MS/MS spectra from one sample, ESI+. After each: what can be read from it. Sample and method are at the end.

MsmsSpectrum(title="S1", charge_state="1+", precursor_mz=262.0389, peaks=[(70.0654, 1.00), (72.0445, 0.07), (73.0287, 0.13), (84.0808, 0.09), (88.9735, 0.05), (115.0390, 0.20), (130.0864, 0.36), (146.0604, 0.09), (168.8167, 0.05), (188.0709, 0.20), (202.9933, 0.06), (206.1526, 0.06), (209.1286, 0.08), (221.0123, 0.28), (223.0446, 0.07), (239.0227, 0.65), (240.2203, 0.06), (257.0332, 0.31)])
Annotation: Low-mass fragments fit 115.0390 C5H7O3+, 84.0808 C5H10N+, 73.0287 C3H5O2+, 72.0445 C3H6NO+, 70.0654 C4H8N+. No confident formula. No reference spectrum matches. Retention time: 1.5 min.

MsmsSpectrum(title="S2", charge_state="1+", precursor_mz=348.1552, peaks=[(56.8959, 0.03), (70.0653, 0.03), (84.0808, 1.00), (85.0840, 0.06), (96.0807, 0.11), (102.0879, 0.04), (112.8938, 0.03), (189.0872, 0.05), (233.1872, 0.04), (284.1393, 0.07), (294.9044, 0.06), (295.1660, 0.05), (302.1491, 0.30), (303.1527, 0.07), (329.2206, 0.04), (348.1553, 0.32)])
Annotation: Ion formula probably C17H22N3O5+. This ion alone may not settle the call. Retention time: 1.6 min.
Assigned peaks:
- 348.1553 C17H22N3O5+ precursor
- 302.1491 C16H20N3O3+
- 284.1393 C16H18N3O2+
- 189.0872 C7H13N2O4+
- 96.0807 C6H10N+
- 84.0808 C5H10N+

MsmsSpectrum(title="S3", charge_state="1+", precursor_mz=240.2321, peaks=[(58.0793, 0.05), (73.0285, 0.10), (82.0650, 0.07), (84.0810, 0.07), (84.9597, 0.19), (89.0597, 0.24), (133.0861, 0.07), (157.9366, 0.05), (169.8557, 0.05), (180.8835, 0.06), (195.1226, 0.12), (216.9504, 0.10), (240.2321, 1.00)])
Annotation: Ion formula probably C15H30NO+. The call may need more than this one scan. Retention time: 1.9 min.

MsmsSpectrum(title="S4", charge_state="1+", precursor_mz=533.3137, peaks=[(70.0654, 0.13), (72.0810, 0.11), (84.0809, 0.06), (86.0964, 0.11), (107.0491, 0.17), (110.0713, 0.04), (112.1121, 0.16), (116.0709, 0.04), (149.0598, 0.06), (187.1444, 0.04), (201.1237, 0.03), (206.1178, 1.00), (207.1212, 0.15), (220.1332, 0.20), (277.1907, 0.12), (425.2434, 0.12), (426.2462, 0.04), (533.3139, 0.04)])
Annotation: Low-mass fragments fit 112.1121 C7H14N+, 107.0491 C7H7O+, 86.0964 C5H12N+, 84.0809 C5H10N+, 72.0810 C4H10N+, 70.0654 C4H8N+. No confident formula. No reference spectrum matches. Retention time: 2.8 min.

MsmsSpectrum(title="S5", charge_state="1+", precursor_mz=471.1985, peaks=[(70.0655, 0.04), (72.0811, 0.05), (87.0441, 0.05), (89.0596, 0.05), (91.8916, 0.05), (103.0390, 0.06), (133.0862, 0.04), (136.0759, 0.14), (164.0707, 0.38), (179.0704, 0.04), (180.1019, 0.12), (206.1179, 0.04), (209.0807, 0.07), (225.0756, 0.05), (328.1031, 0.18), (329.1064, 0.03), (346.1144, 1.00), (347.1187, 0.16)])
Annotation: Low-mass fragments fit 136.0759 C8H10NO+, 103.0390 C4H7O3+, 89.0596 C4H9O2+. No confident formula. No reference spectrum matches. Retention time: 3.2 min.

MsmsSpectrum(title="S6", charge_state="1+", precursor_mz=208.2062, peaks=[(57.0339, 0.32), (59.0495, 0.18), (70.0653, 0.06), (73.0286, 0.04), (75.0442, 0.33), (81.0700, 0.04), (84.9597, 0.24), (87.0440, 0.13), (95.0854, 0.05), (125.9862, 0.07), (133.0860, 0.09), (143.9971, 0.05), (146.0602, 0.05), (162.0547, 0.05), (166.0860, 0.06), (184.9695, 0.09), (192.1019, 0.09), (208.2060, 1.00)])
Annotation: Low-mass fragments fit 95.0854 C7H11+, 81.0700 C6H9+, 70.0653 C4H8N+. No confident formula. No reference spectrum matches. Retention time: 1.0 min.

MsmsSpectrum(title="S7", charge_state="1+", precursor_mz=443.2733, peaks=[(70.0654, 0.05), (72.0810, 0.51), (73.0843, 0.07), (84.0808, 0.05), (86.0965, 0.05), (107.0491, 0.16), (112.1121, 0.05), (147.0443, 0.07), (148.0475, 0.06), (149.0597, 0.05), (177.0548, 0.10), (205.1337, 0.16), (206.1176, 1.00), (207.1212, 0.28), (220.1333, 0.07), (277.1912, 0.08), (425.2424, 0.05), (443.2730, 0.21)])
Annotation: C25H36N3O4+; most likely C25H35N3O4 as [M+H]+. No structure assigned. The selected precursor is its M+1 isotope peak. Retention time: 2.8 min.

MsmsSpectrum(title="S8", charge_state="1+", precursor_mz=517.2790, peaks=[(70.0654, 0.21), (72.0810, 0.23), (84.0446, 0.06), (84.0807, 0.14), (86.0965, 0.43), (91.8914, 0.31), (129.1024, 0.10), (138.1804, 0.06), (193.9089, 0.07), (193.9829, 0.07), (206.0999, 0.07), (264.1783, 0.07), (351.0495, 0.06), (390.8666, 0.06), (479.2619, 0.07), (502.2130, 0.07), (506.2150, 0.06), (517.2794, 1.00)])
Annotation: Ion formula probably C28H38N4NaO4+. This ion alone may not settle the call. Retention time: 2.4 min.

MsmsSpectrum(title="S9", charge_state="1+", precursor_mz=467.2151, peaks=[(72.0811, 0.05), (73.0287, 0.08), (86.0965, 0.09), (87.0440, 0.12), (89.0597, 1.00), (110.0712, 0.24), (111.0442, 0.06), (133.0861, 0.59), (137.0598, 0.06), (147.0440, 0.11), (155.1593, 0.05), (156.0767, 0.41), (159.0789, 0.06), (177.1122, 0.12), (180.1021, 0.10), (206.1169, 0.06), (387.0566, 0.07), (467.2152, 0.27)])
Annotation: [M+Na]+ of C24H32N2O6; best candidate, uncertain: JBIR-94, COc1cc(CCC(=O)NCCCCNC(=O)CCc2ccc(O)c(OC)c2)ccc1O. Likely class: Phenols. This ion alone may not settle the call. Retention time: 3.1 min.
Assigned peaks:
- 467.2152 C24H32N2NaO6+ precursor
- 206.1169 C12H16NO2+
- 180.1021 C10H14NO2+
- 159.0789 C9H12NaO+
- 147.0440 C9H7O2+
- 137.0598 C8H9O2+
- 111.0442 C6H7O2+
- 87.0440 C4H7O2+
- 86.0965 C5H12N+
- 73.0287 C3H5O2+
- 72.0811 C4H10N+

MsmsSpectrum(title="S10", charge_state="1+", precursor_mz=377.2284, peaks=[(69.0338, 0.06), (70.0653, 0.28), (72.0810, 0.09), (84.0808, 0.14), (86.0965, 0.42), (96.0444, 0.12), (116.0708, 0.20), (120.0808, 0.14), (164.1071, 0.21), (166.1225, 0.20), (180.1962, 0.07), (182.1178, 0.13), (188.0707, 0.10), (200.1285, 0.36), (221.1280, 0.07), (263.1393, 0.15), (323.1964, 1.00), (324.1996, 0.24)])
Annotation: C17H33N2O7+; most likely C17H32N2O7 as [M+H]+. No structure assigned. Retention time: 2.3 min.
Assigned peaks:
- 323.1964 C17H27N2O4+
- 263.1393 C14H19N2O3+
- 200.1285 C10H18NO3+
- 188.0707 C11H10NO2+
- 182.1178 C10H16NO2+
- 166.1225 C10H16NO+
- 164.1071 C10H14NO+
- 120.0808 C8H10N+
- 116.0708 C5H10NO2+
- 96.0444 C5H6NO+
- 86.0965 C5H12N+
- 84.0808 C5H10N+
- 72.0810 C4H10N+
- 70.0653 C4H8N+
- 69.0338 C4H5O+

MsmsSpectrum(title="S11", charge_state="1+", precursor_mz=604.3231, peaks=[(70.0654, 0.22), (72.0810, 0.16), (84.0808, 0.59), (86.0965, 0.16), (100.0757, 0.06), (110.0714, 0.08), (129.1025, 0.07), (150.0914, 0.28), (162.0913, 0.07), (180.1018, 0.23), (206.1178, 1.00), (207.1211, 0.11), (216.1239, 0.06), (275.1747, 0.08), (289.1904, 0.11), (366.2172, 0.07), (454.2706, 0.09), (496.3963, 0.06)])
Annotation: Ion formula probably C31H46N3O9+. Retention time: 2.6 min.
Assigned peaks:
- 454.2706 C26H36N3O4+
- 366.2172 C22H28N3O2+
- 289.1904 C17H25N2O2+
- 275.1747 C16H23N2O2+
- 216.1239 C10H18NO4+
- 206.1178 C12H16NO2+
- 180.1018 C10H14NO2+
- 162.0913 C10H12NO+
- 150.0914 C9H12NO+
- 129.1025 C6H13N2O+
- 110.0714 C5H8N3+
- 100.0757 C5H10NO+
- 86.0965 C5H12N+
- 84.0808 C5H10N+
- 72.0810 C4H10N+
- 70.0654 C4H8N+
Chance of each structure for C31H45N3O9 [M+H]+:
- O=C(CCc1ccc(O)cc1)NCCCN(CCCCNCC(=O)C(O)C(O)C(O)CO)C(=O)CCc1ccc(O)cc1 (in silico): 0.14
- not listed: 0.86

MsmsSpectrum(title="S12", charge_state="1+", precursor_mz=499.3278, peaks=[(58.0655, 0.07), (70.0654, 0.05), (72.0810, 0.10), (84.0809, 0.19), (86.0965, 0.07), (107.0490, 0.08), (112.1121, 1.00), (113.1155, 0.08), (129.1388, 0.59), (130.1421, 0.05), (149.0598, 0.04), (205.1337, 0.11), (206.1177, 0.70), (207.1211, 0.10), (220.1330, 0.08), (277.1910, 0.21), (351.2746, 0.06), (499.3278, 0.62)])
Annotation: [M+H]+ of C28H42N4O4; a weak lead is O=C(CCc1ccccc1O)NCCCNCCCCNCCCNC(=O)CCc1ccccc1O or something close to it. Likely class: Phenols. Retention time: 2.4 min.
Assigned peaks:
- 499.3278 C28H43N4O4+ precursor
- 351.2746 C19H35N4O2+
- 277.1910 C16H25N2O2+
- 220.1330 C13H18NO2+
- 206.1177 C12H16NO2+
- 205.1337 C12H17N2O+
- 129.1388 C7H17N2+
- 112.1121 C7H14N+
- 107.0490 C7H7O+
- 86.0965 C5H12N+
- 84.0809 C5H10N+
- 72.0810 C4H10N+
- 70.0654 C4H8N+
- 58.0655 C3H8N+
Chance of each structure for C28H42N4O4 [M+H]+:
- O=C(CCc1ccccc1O)NCCCNCCCCNCCCNC(=O)CCc1ccccc1O: 0.17
- NCCCNCCCCN(CCCNC(=O)CCc1ccc(O)cc1)C(=O)CCc1ccc(O)cc1 (in silico): 0.07
- O=C(CCc1ccc(O)cc1)NCCCNCCCCNCCCNC(=O)CCc1ccc(O)cc1: 0.04
- not listed: 0.72

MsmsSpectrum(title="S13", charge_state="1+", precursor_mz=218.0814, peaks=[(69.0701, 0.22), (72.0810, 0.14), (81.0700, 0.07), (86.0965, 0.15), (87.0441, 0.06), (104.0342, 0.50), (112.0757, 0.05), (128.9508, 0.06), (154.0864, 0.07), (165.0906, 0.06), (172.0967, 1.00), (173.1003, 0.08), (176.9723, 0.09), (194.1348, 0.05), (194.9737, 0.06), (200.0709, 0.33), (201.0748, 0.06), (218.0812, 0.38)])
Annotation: Precursor loses H2O to 200.0709. Low-mass fragments fit 154.0864 C8H12NO2+, 81.0700 C6H9+, 69.0701 C5H9+. No confident formula. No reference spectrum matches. Retention time: 2.3 min.

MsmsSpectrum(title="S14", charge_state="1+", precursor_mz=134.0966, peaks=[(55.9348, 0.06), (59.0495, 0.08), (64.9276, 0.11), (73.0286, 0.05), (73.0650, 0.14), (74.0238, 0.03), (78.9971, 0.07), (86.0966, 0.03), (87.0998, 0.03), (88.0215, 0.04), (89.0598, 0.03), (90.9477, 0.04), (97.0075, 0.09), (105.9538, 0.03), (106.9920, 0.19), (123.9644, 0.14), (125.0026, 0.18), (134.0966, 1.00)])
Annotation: No confident formula. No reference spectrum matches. Retention time: 1.7 min.

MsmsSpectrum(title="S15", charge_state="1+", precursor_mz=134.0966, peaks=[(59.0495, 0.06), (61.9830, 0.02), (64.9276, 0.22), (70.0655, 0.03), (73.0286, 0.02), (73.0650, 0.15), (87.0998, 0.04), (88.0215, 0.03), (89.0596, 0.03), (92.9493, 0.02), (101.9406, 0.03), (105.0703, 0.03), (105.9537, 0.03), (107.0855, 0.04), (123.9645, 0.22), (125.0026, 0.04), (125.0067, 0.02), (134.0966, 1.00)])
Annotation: Precursor loses HCN to 107.0855. Low-mass fragments fit 107.0855 C8H11+, 105.0703 C8H9+. No confident formula. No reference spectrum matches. Retention time: 3.1 min.

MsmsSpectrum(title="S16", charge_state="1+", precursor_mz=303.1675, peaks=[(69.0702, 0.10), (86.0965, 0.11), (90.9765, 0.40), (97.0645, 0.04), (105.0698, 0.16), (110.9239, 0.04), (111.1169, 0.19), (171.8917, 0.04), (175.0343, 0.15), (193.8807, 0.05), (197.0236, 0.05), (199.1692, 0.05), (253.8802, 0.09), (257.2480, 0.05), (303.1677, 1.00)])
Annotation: Composition C15H24N2NaO3+; not identified further. This ion alone may not settle the call. Retention time: 1.3 min.

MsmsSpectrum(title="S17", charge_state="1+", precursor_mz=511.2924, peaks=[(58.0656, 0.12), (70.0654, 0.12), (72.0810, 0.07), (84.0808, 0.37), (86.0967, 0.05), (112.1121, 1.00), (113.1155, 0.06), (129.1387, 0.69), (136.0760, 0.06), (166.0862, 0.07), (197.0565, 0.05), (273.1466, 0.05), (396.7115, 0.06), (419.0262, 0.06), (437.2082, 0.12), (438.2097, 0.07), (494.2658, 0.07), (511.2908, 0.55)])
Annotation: Low-mass fragments fit 136.0760 C8H10NO+, 129.1387 C7H17N2+, 112.1121 C7H14N+, 86.0967 C5H12N+, 84.0808 C5H10N+, 72.0810 C4H10N+, 70.0654 C4H8N+, 58.0656 C3H8N+. Ranked ion formulas (unconfirmed): C28H39N4O5+ (80% of fragment height); C27H44ClN2O5+ (76% of fragment height). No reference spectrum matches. Retention time: 2.1 min.

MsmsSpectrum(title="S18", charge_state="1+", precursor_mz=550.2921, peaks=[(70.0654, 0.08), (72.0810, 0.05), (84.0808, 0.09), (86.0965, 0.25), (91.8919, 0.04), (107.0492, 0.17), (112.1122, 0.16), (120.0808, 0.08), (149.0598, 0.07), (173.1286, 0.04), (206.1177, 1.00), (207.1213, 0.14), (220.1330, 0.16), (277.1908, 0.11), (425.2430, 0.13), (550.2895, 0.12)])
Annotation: Low-mass fragments fit 120.0808 C8H10N+, 112.1122 C7H14N+, 107.0492 C7H7O+, 86.0965 C5H12N+, 84.0808 C5H10N+, 72.0810 C4H10N+, 70.0654 C4H8N+. No confident formula. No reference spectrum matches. Retention time: 2.8 min.

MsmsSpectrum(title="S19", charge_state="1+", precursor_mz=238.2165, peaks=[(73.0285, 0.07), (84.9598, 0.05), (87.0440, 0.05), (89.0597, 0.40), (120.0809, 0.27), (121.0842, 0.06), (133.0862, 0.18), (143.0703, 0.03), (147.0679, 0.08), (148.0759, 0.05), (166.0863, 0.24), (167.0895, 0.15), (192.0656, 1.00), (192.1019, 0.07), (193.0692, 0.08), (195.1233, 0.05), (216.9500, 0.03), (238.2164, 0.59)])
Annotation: No confident formula. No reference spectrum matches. Retention time: 1.0 min.

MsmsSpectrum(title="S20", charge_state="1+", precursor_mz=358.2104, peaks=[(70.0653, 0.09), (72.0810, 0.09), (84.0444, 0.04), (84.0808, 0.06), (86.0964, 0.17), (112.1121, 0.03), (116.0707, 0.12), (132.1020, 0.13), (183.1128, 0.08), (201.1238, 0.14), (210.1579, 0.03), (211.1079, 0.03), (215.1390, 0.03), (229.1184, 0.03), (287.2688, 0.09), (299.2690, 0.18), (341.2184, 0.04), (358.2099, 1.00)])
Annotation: C18H29N3NaO3+; most likely C18H29N3O3 as [M+Na]+. No structure assigned. This ion alone may not settle the call. Retention time: 2.1 min.
Assigned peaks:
- 358.2099 C18H29N3NaO3+ precursor
- 229.1184 C11H16N3NaO+•
- 215.1390 C10H19N2O3+
- 211.1079 C10H15N2O3+
- 210.1579 C9H21N3NaO+
- 201.1238 C9H17N2O3+
- 183.1128 C9H15N2O2+
- 132.1020 C6H14NO2+
- 116.0707 C5H10NO2+
- 112.1121 C7H14N+
- 86.0964 C5H12N+
- 84.0808 C5H10N+
- 84.0444 C4H6NO+
- 72.0810 C4H10N+
- 70.0653 C4H8N+

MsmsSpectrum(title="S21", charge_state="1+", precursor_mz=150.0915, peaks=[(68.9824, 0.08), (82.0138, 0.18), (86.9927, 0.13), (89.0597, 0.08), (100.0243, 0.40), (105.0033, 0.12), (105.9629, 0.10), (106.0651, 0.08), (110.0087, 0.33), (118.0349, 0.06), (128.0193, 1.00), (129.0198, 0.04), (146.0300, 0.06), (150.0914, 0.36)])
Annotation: Ion formula probably C9H12NO+. This ion alone may not settle the call. Some main peaks are unassigned, so the spectrum may be mixed. Retention time: 3.1 min.

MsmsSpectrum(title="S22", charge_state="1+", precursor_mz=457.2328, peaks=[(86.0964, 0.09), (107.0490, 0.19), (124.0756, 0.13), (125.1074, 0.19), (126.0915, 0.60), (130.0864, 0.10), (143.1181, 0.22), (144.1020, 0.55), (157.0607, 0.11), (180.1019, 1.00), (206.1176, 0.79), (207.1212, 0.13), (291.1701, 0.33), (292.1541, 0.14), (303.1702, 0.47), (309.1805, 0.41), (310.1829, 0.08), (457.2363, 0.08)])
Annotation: Ion formula probably C25H33N2O6+. Retention time: 3.1 min.
Assigned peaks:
- 457.2363 C25H33N2O6+ precursor
- 309.1805 C16H25N2O4+
- 303.1702 C17H23N2O3+
- 292.1541 C16H22NO4+
- 291.1701 C16H23N2O3+
- 206.1176 C12H16NO2+
- 180.1019 C10H14NO2+
- 157.0607 C6H9N2O3+
- 144.1020 C7H14NO2+
- 143.1181 C7H15N2O+
- 130.0864 C6H12NO2+
- 126.0915 C7H12NO+
- 125.1074 C7H13N2+
- 124.0756 C7H10NO+
- 107.0490 C7H7O+
- 86.0964 C5H12N+
Chance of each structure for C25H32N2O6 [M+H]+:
- O=C(O)CCCN(CCCNC(=O)CCc1ccc(O)cc1)C(=O)CCc1ccc(O)cc1 (in silico): 0.12
- not listed: 0.88

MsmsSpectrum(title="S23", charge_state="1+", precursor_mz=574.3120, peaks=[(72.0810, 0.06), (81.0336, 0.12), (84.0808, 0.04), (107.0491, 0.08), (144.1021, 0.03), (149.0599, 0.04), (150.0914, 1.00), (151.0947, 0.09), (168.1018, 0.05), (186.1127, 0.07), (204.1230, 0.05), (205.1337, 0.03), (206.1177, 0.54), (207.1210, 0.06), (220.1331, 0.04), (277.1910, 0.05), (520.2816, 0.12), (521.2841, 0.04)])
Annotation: Precursor loses 3 H2O to 520.2816. Ranked ion formulas (unconfirmed): C30H44N3O8+ (91% of fragment height). Under C30H44N3O8+: main product ions: 520.2816 C30H38N3O5+, 277.1910 C16H25N2O2+, 220.1331 C13H18NO2+, 206.1177 C12H16NO2+, 204.1230 C9H18NO4+, 186.1127 C9H16NO3+, 168.1018 C9H14NO2+, 150.0914 C9H12NO+, 107.0491 C7H7O+, 81.0336 C5H5O+, 72.0810 C4H10N+. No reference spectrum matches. Retention time: 2.6 min.

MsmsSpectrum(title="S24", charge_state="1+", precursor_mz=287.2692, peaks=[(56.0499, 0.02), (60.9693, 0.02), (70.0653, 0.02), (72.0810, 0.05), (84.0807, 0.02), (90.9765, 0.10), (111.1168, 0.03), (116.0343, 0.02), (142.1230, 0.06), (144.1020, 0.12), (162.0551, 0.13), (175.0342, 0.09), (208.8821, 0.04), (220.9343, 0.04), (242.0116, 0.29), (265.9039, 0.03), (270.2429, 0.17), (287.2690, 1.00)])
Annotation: Ion formula probably C16H35N2O2+. Retention time: 1.4 min.

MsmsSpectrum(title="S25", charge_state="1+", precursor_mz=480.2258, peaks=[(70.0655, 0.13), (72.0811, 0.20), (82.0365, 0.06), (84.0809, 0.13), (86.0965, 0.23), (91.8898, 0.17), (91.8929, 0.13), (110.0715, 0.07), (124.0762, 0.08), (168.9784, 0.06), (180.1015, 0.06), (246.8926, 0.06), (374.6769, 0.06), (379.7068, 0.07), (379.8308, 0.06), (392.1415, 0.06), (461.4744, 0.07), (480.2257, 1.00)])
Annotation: Ion formula probably C25H35KN3O4+. This ion alone may not settle the call. Retention time: 2.7 min.

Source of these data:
Organism or sample type: Homo sapiens
Acquired on: Q Exactive
Preparation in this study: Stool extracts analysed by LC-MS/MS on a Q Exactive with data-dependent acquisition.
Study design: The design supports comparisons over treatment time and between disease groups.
This injection: material: feces; clinical group: ulcerative colitis; time: week 6
Project: Untargeted Metabolomics Samples UCSD
